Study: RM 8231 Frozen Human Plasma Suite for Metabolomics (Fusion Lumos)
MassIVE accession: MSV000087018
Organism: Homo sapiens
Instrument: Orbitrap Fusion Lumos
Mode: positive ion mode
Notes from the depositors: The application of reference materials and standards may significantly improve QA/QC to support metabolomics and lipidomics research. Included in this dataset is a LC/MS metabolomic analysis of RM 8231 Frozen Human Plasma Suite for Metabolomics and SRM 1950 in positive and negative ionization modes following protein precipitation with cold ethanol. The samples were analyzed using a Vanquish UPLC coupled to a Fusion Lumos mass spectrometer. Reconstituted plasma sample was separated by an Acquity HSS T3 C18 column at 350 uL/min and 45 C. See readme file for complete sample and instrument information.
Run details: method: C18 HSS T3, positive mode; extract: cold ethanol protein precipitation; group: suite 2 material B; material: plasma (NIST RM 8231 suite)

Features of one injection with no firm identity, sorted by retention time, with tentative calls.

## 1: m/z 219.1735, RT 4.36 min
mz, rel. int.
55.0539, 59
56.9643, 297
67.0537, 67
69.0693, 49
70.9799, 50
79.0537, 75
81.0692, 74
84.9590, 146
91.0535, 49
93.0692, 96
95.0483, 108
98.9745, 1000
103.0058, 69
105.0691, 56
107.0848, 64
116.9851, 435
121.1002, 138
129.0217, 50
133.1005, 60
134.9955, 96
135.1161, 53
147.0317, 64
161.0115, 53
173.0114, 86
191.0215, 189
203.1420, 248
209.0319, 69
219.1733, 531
C15H23O+; most likely C15H22O as [M+H]+. No structure assigned. Much of the strong signal is not assigned to this ion.

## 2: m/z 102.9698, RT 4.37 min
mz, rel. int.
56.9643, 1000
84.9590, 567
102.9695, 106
Likely calcium adduct ion: CaCH3O3+. (p = 0.91)

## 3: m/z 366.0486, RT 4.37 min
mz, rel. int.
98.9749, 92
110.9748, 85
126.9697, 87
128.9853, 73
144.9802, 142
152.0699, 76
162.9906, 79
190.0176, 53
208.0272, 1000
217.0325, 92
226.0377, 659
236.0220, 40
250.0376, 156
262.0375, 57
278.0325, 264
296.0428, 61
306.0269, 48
Small ions: 152.0699 C8H10NO2+. Ranked ion formulas (unconfirmed): C12H18NO8P2+ (score 0.27, explains 94%). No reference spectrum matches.

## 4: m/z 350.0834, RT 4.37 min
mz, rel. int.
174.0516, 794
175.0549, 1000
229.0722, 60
C14H17NNaO8+; most likely C14H17NO8 as [M+Na]+. No structure assigned.

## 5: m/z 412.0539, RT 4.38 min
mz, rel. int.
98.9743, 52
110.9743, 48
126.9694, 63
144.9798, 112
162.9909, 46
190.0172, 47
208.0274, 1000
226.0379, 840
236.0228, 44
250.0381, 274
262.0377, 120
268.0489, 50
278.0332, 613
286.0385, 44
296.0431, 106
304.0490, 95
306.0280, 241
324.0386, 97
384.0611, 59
Formula: undetermined. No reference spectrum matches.

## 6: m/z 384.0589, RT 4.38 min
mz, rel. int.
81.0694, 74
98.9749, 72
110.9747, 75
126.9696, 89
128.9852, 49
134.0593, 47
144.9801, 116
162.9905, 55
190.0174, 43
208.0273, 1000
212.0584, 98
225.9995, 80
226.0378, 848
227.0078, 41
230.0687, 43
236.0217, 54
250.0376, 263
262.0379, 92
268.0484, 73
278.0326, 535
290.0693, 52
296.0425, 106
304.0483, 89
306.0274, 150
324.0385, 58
Neutral losses: C6H8O6 to 208.0273. Small ions: 81.0694 C6H9+. Ranked ion formulas (unconfirmed): C12H20NO9P2+ (score 0.29, explains 93%). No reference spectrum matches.

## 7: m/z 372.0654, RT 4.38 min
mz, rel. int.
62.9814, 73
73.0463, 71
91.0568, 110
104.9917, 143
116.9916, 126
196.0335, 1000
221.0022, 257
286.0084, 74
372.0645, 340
Neutral losses: C6H8O6 to 196.0335. Ranked ion formulas (unconfirmed): C15H19NO6PS+ (score 0.82, explains 65%). If right, neutral C15H18NO6PS, [M+H]+. Assuming C15H19NO6PS+: fragments: 221.0022 C7H10O4PS+, 91.0568 C4H11S+. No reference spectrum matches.

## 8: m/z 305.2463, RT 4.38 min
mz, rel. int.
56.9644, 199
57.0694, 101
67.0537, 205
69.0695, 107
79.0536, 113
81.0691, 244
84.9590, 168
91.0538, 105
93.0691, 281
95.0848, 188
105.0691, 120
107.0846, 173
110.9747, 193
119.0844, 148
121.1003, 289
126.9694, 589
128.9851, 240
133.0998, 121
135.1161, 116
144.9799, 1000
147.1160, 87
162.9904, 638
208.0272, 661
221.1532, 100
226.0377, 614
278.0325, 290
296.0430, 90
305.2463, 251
Ion formula probably C20H33O2+. Much of the strong signal is not assigned to this ion.

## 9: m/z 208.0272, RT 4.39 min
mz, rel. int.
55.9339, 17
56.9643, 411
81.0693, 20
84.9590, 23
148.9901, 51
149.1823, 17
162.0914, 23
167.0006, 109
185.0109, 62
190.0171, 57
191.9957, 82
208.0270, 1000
Likely calcium adduct ion: CaC5H13N2O2Cl+. (p = 0.75)

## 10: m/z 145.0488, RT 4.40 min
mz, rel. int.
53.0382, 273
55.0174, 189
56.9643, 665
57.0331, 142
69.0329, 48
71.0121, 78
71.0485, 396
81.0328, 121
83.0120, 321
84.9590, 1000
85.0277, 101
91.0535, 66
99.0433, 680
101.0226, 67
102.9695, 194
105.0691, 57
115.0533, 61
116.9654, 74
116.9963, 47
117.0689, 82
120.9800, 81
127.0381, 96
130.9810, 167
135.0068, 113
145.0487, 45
Ion formula C6H9O4+; adduct and structure open. (p = 0.99).
Peaks: 53.0382 = C4H5+ (C2H4O4 lost); 55.0174 = C3H3O+ (C3H6O3 lost); 57.0331 = C3H5O+ (C3H4O3 lost); 69.0329 = C4H5O+ (C2H4O3 lost); 71.0121 = C3H3O2+ (C3H6O2 lost); 71.0485 = C4H7O+ (C2H2O3 lost); 81.0328 = C5H5O+ (CH2O2 + H2O lost); 83.0120 = C4H3O2+ (C2H6O2 lost); 85.0277 = C4H5O2+ (C2H4O2 lost); 99.0433 = C5H7O2+ (CH2O2 lost); 101.0226 = C4H5O3+ (C2H4O lost); 127.0381 = C6H7O3+ (H2O lost); 145.0487 = C6H9O4+ (precursor)

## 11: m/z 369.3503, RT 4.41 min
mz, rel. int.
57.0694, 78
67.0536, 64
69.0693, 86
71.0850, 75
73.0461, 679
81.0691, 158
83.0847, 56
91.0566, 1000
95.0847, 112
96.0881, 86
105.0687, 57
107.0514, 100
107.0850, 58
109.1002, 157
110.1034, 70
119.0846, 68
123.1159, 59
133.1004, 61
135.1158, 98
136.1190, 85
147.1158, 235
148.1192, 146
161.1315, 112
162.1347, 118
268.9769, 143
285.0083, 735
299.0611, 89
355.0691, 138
Ion formula C27H45+; adduct and structure open. This scan alone may not settle the call. Much of the strong signal is not assigned to this ion.

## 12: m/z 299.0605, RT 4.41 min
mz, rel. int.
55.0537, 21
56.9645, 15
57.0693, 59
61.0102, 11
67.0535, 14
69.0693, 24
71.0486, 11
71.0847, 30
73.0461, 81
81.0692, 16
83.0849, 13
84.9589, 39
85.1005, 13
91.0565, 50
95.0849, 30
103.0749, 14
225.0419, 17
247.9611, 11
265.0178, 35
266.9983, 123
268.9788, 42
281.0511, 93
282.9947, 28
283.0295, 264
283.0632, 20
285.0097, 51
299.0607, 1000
Small ions: 95.0849 C7H11+, 81.0692 C6H9+, 71.0847 C5H11+, 69.0693 C5H9+, 67.0535 C5H7+, 57.0693 C4H9+, 55.0537 C4H7+. Formula: undetermined. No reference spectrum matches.

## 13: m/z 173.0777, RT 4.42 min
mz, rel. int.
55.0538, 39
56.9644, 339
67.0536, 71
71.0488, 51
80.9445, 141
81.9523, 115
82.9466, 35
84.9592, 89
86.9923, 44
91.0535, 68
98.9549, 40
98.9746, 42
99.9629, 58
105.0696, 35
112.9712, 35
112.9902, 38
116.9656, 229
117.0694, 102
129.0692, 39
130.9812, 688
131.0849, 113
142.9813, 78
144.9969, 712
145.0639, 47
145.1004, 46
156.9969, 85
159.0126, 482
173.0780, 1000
Ion formula probably C6H14NaO4+. This ion alone may not settle the call. Much of the strong signal is not assigned to this ion.

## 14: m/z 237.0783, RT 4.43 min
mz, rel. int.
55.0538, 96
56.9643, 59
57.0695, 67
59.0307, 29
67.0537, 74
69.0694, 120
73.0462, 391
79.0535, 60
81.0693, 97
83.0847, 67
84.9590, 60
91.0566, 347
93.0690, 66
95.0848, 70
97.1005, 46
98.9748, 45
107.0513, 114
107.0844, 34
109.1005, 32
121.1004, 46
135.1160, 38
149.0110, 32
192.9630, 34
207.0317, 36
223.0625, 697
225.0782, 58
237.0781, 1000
Reads as siloxane background ion. (p = 0.95)

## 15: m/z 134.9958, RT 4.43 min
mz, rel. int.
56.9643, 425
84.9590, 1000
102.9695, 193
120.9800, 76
Likely calcium adduct ion: CaC2H7O4+. (p = 0.78)

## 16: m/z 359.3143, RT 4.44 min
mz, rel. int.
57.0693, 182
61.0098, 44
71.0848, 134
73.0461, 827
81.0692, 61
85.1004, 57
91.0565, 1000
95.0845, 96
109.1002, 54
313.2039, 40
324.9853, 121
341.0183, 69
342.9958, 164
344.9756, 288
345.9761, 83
Ion formula C21H43O4+; adduct and structure open. Much of the strong signal is not assigned to this ion.

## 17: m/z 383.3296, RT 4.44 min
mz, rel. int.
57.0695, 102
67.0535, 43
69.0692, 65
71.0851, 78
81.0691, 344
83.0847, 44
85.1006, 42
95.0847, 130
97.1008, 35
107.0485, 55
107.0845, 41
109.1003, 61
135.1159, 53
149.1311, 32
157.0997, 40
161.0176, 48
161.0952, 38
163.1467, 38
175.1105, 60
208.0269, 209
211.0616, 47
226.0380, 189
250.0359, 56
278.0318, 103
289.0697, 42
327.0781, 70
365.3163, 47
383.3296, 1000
Ion formula probably C27H43O+. (p = 0.69).
Peaks: 57.0695 = C4H9+; 67.0535 = C5H7+; 69.0692 = C5H9+; 71.0851 = C5H11+; 81.0691 = C6H9+; 83.0847 = C6H11+; 85.1006 = C6H13+; 95.0847 = C7H11+; 97.1008 = C7H13+; 107.0485 = C7H7O+; 107.0845 = C8H11+; 109.1003 = C8H13+; 135.1159 = C10H15+; 149.1311 = C11H17+; 157.0997 = C12H13+; 161.0952 = C11H13O+; 163.1467 = C12H19+; 175.1105 = C12H15O+; 365.3163 = C27H41+ (H2O lost); 383.3296 = C27H43O+ (precursor)
Possible structures for C27H42O [M+H]+ (probability): 3,5-cholestadien-7-one, CC(C)CCCC(C)C1CCC2C3C(=O)C=C4C=CCCC4(C)C3CCC12C (15%); CC(C)CCCC(C)C1CCC2C3CC=C4CC(O)C=CC4(C)C3=CCC12C (8%); not listed (77%)

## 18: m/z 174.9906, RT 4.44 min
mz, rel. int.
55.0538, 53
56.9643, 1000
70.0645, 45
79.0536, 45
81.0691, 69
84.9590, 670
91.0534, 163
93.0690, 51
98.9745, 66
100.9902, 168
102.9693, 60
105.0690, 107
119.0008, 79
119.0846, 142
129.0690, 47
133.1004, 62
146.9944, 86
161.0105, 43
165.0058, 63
Neutral losses: C2H2O3 to 100.9902. Formula: undetermined. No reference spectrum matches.

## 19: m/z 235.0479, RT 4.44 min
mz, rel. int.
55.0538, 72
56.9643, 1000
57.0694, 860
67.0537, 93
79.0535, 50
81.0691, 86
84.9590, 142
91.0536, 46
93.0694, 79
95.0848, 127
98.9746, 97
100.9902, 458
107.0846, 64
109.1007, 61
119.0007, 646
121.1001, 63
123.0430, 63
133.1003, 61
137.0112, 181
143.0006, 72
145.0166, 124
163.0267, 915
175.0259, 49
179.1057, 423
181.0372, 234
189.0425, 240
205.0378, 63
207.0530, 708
Likely calcium adduct ion: CaC7H15O6+. (p = 0.70)
